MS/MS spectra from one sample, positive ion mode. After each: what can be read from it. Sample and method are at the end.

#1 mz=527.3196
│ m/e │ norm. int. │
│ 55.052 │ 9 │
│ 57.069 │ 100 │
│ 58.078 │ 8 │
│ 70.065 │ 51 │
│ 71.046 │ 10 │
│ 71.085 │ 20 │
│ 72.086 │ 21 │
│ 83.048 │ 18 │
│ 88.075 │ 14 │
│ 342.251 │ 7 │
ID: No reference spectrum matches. No formula scored well. Small ions: 88.075 C4H10NO+, 71.085 C5H11+, 70.065 C4H8N+, 57.069 C4H9+. Often a marker: 70.065 (proline immonium); isomers are possible. Retention 145 s.

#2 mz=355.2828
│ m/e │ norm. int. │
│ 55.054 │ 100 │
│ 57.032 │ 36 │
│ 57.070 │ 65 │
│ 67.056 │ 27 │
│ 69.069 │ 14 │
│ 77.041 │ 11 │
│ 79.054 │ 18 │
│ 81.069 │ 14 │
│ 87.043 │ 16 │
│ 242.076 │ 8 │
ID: Ion C21H39O4+, likely [M+H]+ of C21H38O4; structure open. Estimated probability 0.70. Retention 146 s.
Annotated peaks: 55.054 C4H7+; 57.032 C3H5O+; 57.070 C4H9+; 69.069 C5H9+; 79.054 C6H7+; 81.069 C6H9+; 87.043 C4H7O2+

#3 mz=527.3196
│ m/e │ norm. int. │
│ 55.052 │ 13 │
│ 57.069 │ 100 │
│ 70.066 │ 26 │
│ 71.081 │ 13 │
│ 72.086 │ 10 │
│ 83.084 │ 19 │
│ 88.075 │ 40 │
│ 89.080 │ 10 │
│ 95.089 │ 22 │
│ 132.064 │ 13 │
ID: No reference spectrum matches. No formula scored well. Small ions: 132.064 C5H10NO3+, 88.075 C4H10NO+, 83.084 C6H11+, 70.066 C4H8N+, 57.069 C4H9+. Often a marker: 70.066 (proline immonium); isomers are possible. Retention 146 s.

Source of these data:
Species: Antarctic bacteria
Instrument: Agilent QTOF
Run details: medium: YES; treatment: sodium nitroprusside (SNP)
Project: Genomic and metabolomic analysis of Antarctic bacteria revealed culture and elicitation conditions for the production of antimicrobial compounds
Tags: Metabolome, Antarctic, Bacteria
